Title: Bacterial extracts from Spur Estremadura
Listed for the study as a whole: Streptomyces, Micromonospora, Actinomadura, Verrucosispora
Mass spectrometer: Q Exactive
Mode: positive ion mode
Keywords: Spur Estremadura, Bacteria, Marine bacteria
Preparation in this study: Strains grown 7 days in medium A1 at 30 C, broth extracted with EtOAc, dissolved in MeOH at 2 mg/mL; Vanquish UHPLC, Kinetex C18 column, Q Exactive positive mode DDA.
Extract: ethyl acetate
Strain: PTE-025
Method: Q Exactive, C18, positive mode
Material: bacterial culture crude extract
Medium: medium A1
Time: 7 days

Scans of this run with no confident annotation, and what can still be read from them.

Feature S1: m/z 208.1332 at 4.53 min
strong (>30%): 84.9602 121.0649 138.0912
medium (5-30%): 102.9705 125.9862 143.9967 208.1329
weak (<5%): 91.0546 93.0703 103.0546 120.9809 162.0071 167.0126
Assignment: Ion formula C12H18NO2+; adduct and structure open.

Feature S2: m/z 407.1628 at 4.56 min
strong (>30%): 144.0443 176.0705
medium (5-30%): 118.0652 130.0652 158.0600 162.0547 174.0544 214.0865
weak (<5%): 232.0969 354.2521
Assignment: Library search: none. Tentative formulas, best first: C20H27N2O5S+, score 0.44; C22H24N4O2P+, score 0.10. Low-mass fragments fit 130.0652 C9H8N+, 118.0652 C8H8N+.

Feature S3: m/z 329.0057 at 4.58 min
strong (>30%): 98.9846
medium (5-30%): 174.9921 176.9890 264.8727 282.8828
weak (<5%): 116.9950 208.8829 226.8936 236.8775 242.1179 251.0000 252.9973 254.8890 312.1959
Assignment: Likely inorganic or metal-containing ion.

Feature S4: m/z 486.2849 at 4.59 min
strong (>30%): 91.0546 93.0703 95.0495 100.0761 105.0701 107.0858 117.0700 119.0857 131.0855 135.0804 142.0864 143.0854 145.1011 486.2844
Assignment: Likely formula C28H39NO6 ([M+H]+, ion C28H40NO6+).
Peak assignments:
  486.2844 = C28H40NO6+ (precursor)
  145.1011 = C11H13+
  143.0854 = C11H11+
  142.0864 = C7H12NO2+
  135.0804 = C9H11O+
  131.0855 = C10H11+
  119.0857 = C9H11+
  117.0700 = C9H9+
  107.0858 = C8H11+
  105.0701 = C8H9+
  100.0761 = C5H10NO+
  95.0495 = C6H7O+
  93.0703 = C7H9+
  91.0546 = C7H7+

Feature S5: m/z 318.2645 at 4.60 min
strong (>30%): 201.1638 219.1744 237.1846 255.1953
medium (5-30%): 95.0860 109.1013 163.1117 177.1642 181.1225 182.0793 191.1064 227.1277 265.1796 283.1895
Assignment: Best ion formula, uncertain: C17H36NO4+.
Peak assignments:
  255.1953 = C15H27O3+ (loss of C2H9NO)
  237.1846 = C15H25O2+ (loss of C2H11NO2)
  219.1744 = C15H23O+ (loss of C2H13NO3)
  201.1638 = C15H21+
  163.1117 = C11H15O+
  109.1013 = C8H13+
  95.0860 = C7H11+

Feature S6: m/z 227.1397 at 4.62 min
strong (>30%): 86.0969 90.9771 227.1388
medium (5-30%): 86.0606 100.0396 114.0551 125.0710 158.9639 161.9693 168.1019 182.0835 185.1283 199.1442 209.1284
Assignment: Tentatively cyclo(L-Leu-L-4-Hyp), CC(C)CC1NC(=O)C2CC(O)CN2C1=O or a related isomer (C11H18N2O3, [M+H]+). Class: Carboxylic acids and derivatives.
Chance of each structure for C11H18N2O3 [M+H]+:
  cyclo(L-Leu-L-4-Hyp), CC(C)CC1NC(=O)C2CC(O)CN2C1=O, p=0.09
  CCC(C)C1NC(=O)C2CC(O)CN2C1=O, p=0.03
  not listed, p=0.88
Peak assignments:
  227.1388 = C11H19N2O3+ (precursor)
  209.1284 = C11H17N2O2+ (loss of H2O)
  199.1442 = C10H19N2O2+ (loss of CO)
  185.1283 = C9H17N2O2+ (loss of C2H2O)
  168.1019 = C9H14NO2+ (loss of C2H5NO)
  125.0710 = C6H9N2O+
  114.0551 = C5H8NO2+
  100.0396 = C4H6NO2+
  86.0969 = C5H12N+
  86.0606 = C4H8NO+

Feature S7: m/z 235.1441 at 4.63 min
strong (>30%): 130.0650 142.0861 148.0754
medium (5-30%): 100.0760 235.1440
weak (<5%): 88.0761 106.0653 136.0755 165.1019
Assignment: Likely formula C13H18N2O2 ([M+H]+, ion C13H19N2O2+).
Peak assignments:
  235.1440 = C13H19N2O2+ (precursor)
  148.0754 = C9H10NO+ (loss of C4H9NO)
  142.0861 = C7H12NO2+ (loss of C6H7N)
  130.0650 = C9H8N+
  100.0760 = C5H10NO+
  88.0761 = C4H10NO+

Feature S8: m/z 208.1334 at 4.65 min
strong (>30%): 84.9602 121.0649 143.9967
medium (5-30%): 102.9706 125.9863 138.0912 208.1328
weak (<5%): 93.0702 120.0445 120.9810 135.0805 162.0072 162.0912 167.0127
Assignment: Ion formula C12H18NO2+; adduct and structure open. Much of the strong signal is not assigned to this ion.

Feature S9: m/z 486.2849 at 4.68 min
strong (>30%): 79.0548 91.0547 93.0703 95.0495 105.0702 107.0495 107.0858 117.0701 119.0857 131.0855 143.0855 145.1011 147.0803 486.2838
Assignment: Likely formula C28H39NO6 ([M+H]+, ion C28H40NO6+).
Peak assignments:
  486.2838 = C28H40NO6+ (precursor)
  147.0803 = C10H11O+
  145.1011 = C11H13+
  143.0855 = C11H11+
  131.0855 = C10H11+
  119.0857 = C9H11+
  117.0701 = C9H9+
  107.0858 = C8H11+
  107.0495 = C7H7O+
  105.0702 = C8H9+
  95.0495 = C6H7O+
  93.0703 = C7H9+
  91.0547 = C7H7+
  79.0548 = C6H7+

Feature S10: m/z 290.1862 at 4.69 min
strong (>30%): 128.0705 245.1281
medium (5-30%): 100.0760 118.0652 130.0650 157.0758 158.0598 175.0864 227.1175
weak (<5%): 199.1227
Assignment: Best ion formula, uncertain: C16H24N3O2+.
Peak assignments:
  245.1281 = C14H17N2O2+ (loss of C2H7N)
  227.1175 = C14H15N2O+ (loss of C2H9NO)
  175.0864 = C10H11N2O+
  158.0598 = C10H8NO+
  157.0758 = C10H9N2+
  130.0650 = C9H8N+
  128.0705 = C6H10NO2+
  118.0652 = C8H8N+
  100.0760 = C5H10NO+

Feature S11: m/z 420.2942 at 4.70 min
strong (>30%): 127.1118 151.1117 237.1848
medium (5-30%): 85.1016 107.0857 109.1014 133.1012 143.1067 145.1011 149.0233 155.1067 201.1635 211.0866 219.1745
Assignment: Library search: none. No formula scored well. Low-mass fragments fit 145.1011 C11H13+, 133.1012 C10H13+, 109.1014 C8H13+, 107.0857 C8H11+, 85.1016 C6H13+.

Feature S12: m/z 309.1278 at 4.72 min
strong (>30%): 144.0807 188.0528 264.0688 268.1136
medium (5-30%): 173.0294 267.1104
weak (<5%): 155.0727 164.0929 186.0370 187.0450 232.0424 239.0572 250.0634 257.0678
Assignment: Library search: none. Tentative formulas, best first: C15H21N2O3S+, score 0.14. Low-mass fragments fit 144.0807 C10H10N+.

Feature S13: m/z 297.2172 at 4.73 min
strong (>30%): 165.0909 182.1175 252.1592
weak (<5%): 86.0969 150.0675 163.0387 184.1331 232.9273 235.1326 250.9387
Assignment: Tentatively N-[2-(3,4-dimethoxyphenyl)ethyl]hexanamide, CCCCCC(=O)NCCc1ccc(OC)c(OC)c1 or a related isomer (C16H25NO3, [M+NH4]+). Class: Benzene and substituted derivatives.
Chance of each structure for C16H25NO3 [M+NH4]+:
  N-[2-(3,4-dimethoxyphenyl)ethyl]hexanamide, CCCCCC(=O)NCCc1ccc(OC)c(OC)c1, p=0.41
  N-[2-(3,4-dimethoxyphenyl)ethyl]-4-methylpentanamide, COc1ccc(CCNC(=O)CCC(C)C)cc1OC, p=0.05
  not listed, p=0.54
Peak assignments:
  252.1592 = C14H22NO3+ (loss of C2H7N)
  182.1175 = C10H16NO2+
  165.0909 = C10H13O2+

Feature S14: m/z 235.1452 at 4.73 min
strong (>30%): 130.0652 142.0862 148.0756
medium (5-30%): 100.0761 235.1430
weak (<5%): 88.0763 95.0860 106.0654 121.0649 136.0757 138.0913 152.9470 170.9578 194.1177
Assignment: Likely formula C13H18N2O2 ([M+H]+, ion C13H19N2O2+).
Peak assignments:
  235.1430 = C13H19N2O2+ (precursor)
  148.0756 = C9H10NO+ (loss of C4H9NO)
  142.0862 = C7H12NO2+ (loss of C6H7N)
  130.0652 = C9H8N+
  100.0761 = C5H10NO+
  88.0763 = C4H10NO+

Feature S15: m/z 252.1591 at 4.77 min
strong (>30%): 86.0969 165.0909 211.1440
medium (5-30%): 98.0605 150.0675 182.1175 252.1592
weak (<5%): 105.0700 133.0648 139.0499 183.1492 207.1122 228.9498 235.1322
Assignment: Tentatively N-[2-(3,4-dimethoxyphenyl)ethyl]-2-methylpropanamide, COc1ccc(CCNC(=O)C(C)C)cc1OC or a related isomer (C14H21NO3, [M+H]+). Class: Benzene and substituted derivatives.
Chance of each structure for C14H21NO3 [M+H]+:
  N-[2-(3,4-dimethoxyphenyl)ethyl]-2-methylpropanamide, COc1ccc(CCNC(=O)C(C)C)cc1OC, p=0.34
  N-[2-(3,4-dimethoxyphenyl)ethyl]butanamide, CCCC(=O)NCCc1ccc(OC)c(OC)c1, p=0.31
  not listed, p=0.35
Peak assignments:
  252.1592 = C14H22NO3+ (precursor)
  182.1175 = C10H16NO2+ (loss of C4H6O)
  165.0909 = C10H13O2+ (loss of C4H9NO)
  98.0605 = C5H8NO+
  86.0969 = C5H12N+

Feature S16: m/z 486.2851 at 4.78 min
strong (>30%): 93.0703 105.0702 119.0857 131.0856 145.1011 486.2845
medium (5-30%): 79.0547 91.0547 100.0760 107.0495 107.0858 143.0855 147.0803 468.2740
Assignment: Likely formula C28H39NO6 ([M+H]+, ion C28H40NO6+).
Peak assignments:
  486.2845 = C28H40NO6+ (precursor)
  468.2740 = C28H38NO5+ (loss of H2O)
  147.0803 = C10H11O+
  145.1011 = C11H13+
  143.0855 = C11H11+
  131.0856 = C10H11+
  119.0857 = C9H11+
  107.0858 = C8H11+
  107.0495 = C7H7O+
  105.0702 = C8H9+
  100.0760 = C5H10NO+
  93.0703 = C7H9+
  91.0547 = C7H7+
  79.0547 = C6H7+

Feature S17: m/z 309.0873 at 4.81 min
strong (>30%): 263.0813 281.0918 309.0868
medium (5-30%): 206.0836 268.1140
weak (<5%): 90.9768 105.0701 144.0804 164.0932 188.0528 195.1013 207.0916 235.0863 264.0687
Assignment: [M+H]+ of C17H12N2O4, probably Flazin, O=C(O)c1cc2c([nH]c3ccccc32)c(-c2ccc(CO)o2)n1.
Chance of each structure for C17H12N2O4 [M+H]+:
  Flazin, O=C(O)c1cc2c([nH]c3ccccc32)c(-c2ccc(CO)o2)n1, p=0.76
  not listed, p=0.24
Peak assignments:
  309.0868 = C17H13N2O4+ (precursor)
  281.0918 = C16H13N2O3+ (loss of CO)
  263.0813 = C16H11N2O2+ (loss of CH2O2)

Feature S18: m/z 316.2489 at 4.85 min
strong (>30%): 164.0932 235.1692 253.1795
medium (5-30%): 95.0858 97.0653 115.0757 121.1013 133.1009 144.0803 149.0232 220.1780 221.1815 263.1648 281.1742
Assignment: Best ion formula, uncertain: C17H34NO4+.
Peak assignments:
  253.1795 = C15H25O3+ (loss of C2H9NO)
  235.1692 = C15H23O2+ (loss of C2H11NO2)
  133.1009 = C10H13+
  121.1013 = C9H13+
  115.0757 = C6H11O2+
  97.0653 = C6H9O+
  95.0858 = C7H11+

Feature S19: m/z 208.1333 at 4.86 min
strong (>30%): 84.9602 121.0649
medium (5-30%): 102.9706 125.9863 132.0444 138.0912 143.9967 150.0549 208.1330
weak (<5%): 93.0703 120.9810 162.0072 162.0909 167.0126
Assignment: Ion formula C12H18NO2+; adduct and structure open. Much of the strong signal is not assigned to this ion.

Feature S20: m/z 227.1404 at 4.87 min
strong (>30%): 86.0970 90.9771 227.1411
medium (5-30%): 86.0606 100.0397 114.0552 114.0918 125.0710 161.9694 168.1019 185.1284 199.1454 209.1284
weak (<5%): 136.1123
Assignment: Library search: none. No formula scored well. Neutral losses: CO to 199.1454. Low-mass fragments fit 136.1123 C9H14N+, 114.0918 C6H12NO+, 114.0552 C5H8NO2+, 100.0397 C4H6NO2+, 86.0970 C5H12N+, 86.0606 C4H8NO+. Commonly read as 86.0970 (leucine or isoleucine immonium), though other structures fit.

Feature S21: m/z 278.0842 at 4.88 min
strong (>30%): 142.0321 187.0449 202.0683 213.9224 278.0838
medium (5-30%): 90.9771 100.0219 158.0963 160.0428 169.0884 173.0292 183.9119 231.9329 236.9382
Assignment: Best ion formula, uncertain: C14H16NO3S+.
Peak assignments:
  278.0838 = C14H16NO3S+ (precursor)
  202.0683 = C12H12NS+ (loss of C2H4O3)
  187.0449 = C11H9NS+•
  169.0884 = C12H11N+•
  160.0428 = C6H10NO2S+
  158.0963 = C11H12N+
  142.0321 = C6H8NOS+
  100.0219 = C4H6NS+

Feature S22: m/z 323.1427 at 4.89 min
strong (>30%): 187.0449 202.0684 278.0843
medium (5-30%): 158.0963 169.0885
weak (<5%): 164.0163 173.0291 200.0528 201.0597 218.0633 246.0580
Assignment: Best ion formula, uncertain: C16H23N2O3S+. Another ion of the same compound would help confirm this.
Peak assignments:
  278.0843 = C14H16NO3S+ (loss of C2H7N)
  202.0684 = C12H12NS+
  187.0449 = C11H9NS+•
  158.0963 = C11H12N+

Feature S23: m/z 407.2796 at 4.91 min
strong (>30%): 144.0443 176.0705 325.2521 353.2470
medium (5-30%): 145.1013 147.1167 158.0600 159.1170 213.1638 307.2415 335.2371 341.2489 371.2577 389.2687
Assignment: Likely formula C24H38O5 ([M+H]+, ion C24H39O5+). Class: Steroids and steroid derivatives.
Chance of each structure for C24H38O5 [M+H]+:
  3-alpha-7-beta-12-keto, CC(CCC(=O)O)C1CCC2C3C(O)CC4CC(O)CCC4(C)C3CC(=O)C12C, p=0.13
  CC(CCC(=O)O)C1CCC2C3CCC4CC(O)CCC4(C)C3C(O)C(=O)C12C, p=0.11
  3alpha,9alpha-Dihydroxy-11-oxo-5beta-cholan-24-oic Acid, CC(CCC(=O)O)C1CCC2C3CCC4CC(O)CCC4(C)C3(O)C(=O)CC12C, p=0.05
  CC(CCC(=O)O)C1CC(=O)C2C3CCC4CC(O)CCC4(C)C3CC(O)C12C, p=0.03
  not listed, p=0.68
Peak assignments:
  389.2687 = C24H37O4+ (loss of H2O)
  371.2577 = C24H35O3+ (loss of 2 H2O)
  353.2470 = C24H33O2+ (loss of 3 H2O)
  341.2489 = C23H33O2+ (loss of CH6O3)
  335.2371 = C24H31O+ (loss of H8O4)
  325.2521 = C23H33O+ (loss of CH6O4)
  307.2415 = C23H31+
  213.1638 = C16H21+
  159.1170 = C12H15+
  147.1167 = C11H15+
  145.1013 = C11H13+

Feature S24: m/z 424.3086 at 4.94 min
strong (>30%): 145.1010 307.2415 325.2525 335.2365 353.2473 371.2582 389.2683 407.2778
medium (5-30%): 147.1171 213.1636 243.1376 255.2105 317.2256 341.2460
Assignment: [M+NH4]+ of C24H38O5; probably 3-alpha-7-beta-12-keto, CC(CCC(=O)O)C1CCC2C3C(O)CC4CC(O)CCC4(C)C3CC(=O)C12C or a near isomer. Class: Steroids and steroid derivatives.
Chance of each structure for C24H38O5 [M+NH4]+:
  3-alpha-7-beta-12-keto, CC(CCC(=O)O)C1CCC2C3C(O)CC4CC(O)CCC4(C)C3CC(=O)C12C, p=0.44
  CC(CCC(=O)O)C1CCC2C3C(=O)C(O)C4CC(O)CCC4(C)C3CCC12C, p=0.05
  3alpha,12beta-Dihydroxy-11-oxo-5beta-cholan-24-oic Acid, CC(CCC(=O)O)C1CCC2C3CCC4CC(O)CCC4(C)C3C(=O)C(O)C12C, p=0.04
  CC(CCC(=O)O)C1CCC2C3OC(=O)CC4CC(O)CCC4(C)C3CCC12C, p=0.03
  CC(CCC(=O)O)C1CC(=O)C2C3CCC4CC(O)CCC4(C)C3CC(O)C12C, p=0.03
  not listed, p=0.41
Peak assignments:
  407.2778 = C24H39O5+ (loss of NH3)
  389.2683 = C24H37O4+ (loss of H2O + NH3)
  371.2582 = C24H35O3+ (loss of 2 H2O + NH3)
  353.2473 = C24H33O2+ (loss of H9NO3)
  341.2460 = C23H33O2+ (loss of CH9NO3)
  335.2365 = C24H31O+ (loss of H11NO4)
  325.2525 = C23H33O+ (loss of CH9NO4)
  307.2415 = C23H31+
  213.1636 = C16H21+
  147.1171 = C11H15+
  145.1010 = C11H13+

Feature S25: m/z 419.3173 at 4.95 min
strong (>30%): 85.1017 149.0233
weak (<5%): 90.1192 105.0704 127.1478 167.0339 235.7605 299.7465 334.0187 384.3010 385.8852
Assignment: Likely formula C26H42O4 ([M+H]+, ion C26H43O4+). Class: Benzene and substituted derivatives.
Chance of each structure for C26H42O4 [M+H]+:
  Diisononyl phthalate, CC(C)CCCCCCOC(=O)c1ccccc1C(=O)OCCCCCCC(C)C, p=0.30
  Bis(3,5,5-trimethylhexyl) phthalate, CC(CCOC(=O)c1ccccc1C(=O)OCCC(C)CC(C)(C)C)CC(C)(C)C, p=0.06
  Dinonyl phthalate, CCCCCCCCCOC(=O)c1ccccc1C(=O)OCCCCCCCCC, p=0.05
  not listed, p=0.59
Peak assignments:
  149.0233 = C8H5O3+
  85.1017 = C6H13+

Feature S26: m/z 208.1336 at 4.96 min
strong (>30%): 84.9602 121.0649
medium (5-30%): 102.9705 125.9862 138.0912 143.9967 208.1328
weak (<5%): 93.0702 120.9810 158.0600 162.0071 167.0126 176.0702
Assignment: Ion formula C12H18NO2+; adduct and structure open. Much of the strong signal is not assigned to this ion.

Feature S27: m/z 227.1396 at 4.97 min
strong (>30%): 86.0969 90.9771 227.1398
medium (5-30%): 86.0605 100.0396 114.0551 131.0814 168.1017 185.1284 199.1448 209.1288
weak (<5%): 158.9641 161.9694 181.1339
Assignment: Tentatively cyclo(L-Leu-L-4-Hyp), CC(C)CC1NC(=O)C2CC(O)CN2C1=O or a related isomer (C11H18N2O3, [M+H]+). Class: Carboxylic acids and derivatives.
Chance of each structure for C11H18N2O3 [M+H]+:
  cyclo(L-Leu-L-4-Hyp), CC(C)CC1NC(=O)C2CC(O)CN2C1=O, p=0.09
  CCC(C)C1NC(=O)C2CC(O)CN2C1=O, p=0.03
  not listed, p=0.88
Peak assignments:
  227.1398 = C11H19N2O3+ (precursor)
  209.1288 = C11H17N2O2+ (loss of H2O)
  199.1448 = C10H19N2O2+ (loss of CO)
  185.1284 = C9H17N2O2+ (loss of C2H2O)
  181.1339 = C10H17N2O+ (loss of CH2O2)
  168.1017 = C9H14NO2+ (loss of C2H5NO)
  131.0814 = C5H11N2O2+ (loss of C6H8O)
  114.0551 = C5H8NO2+
  100.0396 = C4H6NO2+
  86.0969 = C5H12N+
  86.0605 = C4H8NO+

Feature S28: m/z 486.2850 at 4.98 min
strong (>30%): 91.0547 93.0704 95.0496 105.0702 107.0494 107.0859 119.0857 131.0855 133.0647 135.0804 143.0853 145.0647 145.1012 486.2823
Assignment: Likely formula C28H39NO6 ([M+H]+, ion C28H40NO6+).
Peak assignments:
  486.2823 = C28H40NO6+ (precursor)
  145.1012 = C11H13+
  145.0647 = C10H9O+
  143.0853 = C11H11+
  135.0804 = C9H11O+
  133.0647 = C9H9O+
  131.0855 = C10H11+
  119.0857 = C9H11+
  107.0859 = C8H11+
  107.0494 = C7H7O+
  105.0702 = C8H9+
  95.0496 = C6H7O+
  93.0704 = C7H9+
  91.0547 = C7H7+

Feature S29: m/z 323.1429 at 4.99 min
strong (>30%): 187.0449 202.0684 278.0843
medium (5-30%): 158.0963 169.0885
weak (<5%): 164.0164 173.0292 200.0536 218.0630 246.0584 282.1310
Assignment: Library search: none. Tentative formulas, best first: C16H23N2O3S+, score 0.59. The first would be C16H22N2O3S as [M+H]+. If C16H23N2O3S+: peaks explained: 278.0843 C14H16NO3S+, 202.0684 C12H12NS+, 158.0963 C11H12N+. Neutral losses: C2H7N to 278.0843.
